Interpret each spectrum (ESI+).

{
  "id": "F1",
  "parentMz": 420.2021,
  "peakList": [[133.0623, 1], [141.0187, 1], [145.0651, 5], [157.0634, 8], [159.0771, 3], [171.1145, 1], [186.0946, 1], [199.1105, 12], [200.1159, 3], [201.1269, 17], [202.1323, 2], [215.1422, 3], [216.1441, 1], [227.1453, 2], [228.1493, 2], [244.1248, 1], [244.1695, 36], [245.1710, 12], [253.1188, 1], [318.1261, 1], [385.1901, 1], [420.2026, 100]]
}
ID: Likely formula C22H29NO7 ([M+H]+, ion C22H30NO7+). A better scan would help confirm this. RT = 1.8 min.
Annotated peaks: 420.2026 C22H30NO7+ precursor; 244.1695 C16H22NO+; 215.1422 C15H19O+; 201.1269 C14H17O+; 199.1105 C14H15O+; 157.0634 C11H9O+; 145.0651 C10H9O+
Chance of each structure for C22H29NO7 [M+H]+: O=C(O)C1OC(Oc2ccc3c(c2)C24CCCCC2C(C3)NCC4)C(O)C(O)C1O 0.35; O=C(O)C1OC(Oc2ccc3c(c2)C24CCNC(CC2)CC4CC3)C(O)C(O)C1O 0.04; none of these 0.61

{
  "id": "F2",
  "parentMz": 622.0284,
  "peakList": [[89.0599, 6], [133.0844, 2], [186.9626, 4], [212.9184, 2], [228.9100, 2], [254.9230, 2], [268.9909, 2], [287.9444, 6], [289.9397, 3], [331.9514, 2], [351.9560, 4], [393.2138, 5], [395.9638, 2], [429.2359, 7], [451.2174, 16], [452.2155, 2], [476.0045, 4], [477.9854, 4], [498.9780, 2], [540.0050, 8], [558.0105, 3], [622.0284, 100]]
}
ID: Mass differences fit CH2O2 + H2O to 558.0105. Small ions: 89.0599 C4H9O2+. Commonly read as 89.0599 (polyethylene glycol unit), though other structures fit. RT = 2.0 min

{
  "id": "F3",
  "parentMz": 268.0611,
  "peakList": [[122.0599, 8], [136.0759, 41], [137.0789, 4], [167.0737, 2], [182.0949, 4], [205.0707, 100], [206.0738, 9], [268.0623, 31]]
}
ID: [M+H]+ of C10H12F3NO2S, probably Cc1c(OCC(F)(F)F)ccnc1CS(C)=O. RT = 2.0 min.
Annotated peaks: 268.0623 C10H13F3NO2S+ precursor; 205.0707 C9H10F3NO+•; 122.0599 C7H8NO+
Chance of each structure for C10H12F3NO2S [M+H]+: Cc1c(OCC(F)(F)F)ccnc1CS(C)=O 0.79; none of these 0.21

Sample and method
Organism: Homo sapiens
MS platform: maXis 4G
Preparation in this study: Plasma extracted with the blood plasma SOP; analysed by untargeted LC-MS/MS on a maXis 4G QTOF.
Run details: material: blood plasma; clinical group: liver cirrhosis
Project: Nobel twin study blood plasma
Tags: blood, serum, twins, NAFLD, Cirrhosis
